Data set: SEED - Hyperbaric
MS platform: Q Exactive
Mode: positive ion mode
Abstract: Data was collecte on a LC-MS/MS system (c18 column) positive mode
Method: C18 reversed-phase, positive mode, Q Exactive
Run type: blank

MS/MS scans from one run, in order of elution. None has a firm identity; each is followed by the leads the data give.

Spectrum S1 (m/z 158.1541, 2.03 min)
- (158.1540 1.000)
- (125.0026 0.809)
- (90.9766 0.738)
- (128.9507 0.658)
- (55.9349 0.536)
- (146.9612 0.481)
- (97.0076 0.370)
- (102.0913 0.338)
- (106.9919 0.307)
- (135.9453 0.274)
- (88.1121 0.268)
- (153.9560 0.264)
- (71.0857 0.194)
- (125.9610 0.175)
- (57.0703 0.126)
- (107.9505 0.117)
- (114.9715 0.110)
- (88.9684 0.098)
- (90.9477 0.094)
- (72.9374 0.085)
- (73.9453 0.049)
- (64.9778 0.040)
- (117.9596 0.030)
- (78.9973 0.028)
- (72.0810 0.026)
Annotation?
Likely formula C9H19NO ([M+H]+, ion C9H20NO+). Some main peaks are unassigned, so the spectrum may be mixed.

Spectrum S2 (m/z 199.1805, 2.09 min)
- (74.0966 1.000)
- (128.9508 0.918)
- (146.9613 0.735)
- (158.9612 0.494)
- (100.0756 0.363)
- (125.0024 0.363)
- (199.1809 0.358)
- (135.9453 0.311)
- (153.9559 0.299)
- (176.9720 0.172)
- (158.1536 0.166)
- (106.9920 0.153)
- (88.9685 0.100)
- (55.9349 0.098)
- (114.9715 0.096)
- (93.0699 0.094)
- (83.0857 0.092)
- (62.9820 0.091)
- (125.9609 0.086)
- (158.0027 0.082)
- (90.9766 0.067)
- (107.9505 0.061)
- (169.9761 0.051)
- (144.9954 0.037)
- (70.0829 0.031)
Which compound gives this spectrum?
Tentative composition C11H23N2O+. Another ion of the same compound would help confirm this. Some main peaks are unassigned, so the spectrum may be mixed.

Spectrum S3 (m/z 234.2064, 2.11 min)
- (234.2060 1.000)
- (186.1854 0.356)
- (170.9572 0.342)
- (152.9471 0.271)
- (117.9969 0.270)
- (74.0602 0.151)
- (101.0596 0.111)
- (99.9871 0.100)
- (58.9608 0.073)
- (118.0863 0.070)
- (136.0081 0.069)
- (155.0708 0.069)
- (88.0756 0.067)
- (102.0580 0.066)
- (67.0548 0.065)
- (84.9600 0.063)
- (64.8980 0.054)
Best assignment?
Likely formula C12H27NO3 ([M+H]+, ion C12H28NO3+).

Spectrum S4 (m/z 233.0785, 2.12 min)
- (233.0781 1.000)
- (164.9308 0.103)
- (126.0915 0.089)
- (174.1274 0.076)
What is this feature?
Tentative composition C11H14NaO4+.

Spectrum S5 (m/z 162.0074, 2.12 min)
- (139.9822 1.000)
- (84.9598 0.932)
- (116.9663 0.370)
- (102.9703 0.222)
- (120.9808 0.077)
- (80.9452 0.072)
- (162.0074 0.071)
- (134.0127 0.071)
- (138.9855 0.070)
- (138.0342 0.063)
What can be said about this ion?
Likely inorganic or metal-containing ion.

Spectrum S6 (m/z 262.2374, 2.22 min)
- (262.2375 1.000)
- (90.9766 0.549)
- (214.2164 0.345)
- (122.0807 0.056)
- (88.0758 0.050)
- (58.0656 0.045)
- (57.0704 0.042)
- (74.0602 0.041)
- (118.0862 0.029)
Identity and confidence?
Composition C14H32NO3+; not identified further.

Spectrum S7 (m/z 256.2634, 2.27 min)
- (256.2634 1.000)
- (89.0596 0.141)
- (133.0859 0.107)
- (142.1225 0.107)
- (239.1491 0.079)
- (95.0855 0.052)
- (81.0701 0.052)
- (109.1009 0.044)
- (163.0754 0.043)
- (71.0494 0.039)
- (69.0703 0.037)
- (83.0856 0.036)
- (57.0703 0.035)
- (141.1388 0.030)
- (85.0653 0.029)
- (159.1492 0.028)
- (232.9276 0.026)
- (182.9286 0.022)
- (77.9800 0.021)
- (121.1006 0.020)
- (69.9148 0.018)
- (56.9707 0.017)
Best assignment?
Likely formula C16H33NO ([M+H]+, ion C16H34NO+).

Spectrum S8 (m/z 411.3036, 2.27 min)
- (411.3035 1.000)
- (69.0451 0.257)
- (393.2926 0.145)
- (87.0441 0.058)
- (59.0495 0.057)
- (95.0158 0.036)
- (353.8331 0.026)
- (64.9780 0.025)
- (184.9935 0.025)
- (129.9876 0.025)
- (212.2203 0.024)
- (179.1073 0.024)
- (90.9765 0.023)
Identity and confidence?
Neutral losses: H2O to 393.2926. Candidate ion formulas, none certain: C23H43N2O2S+ (76% of fragment height).
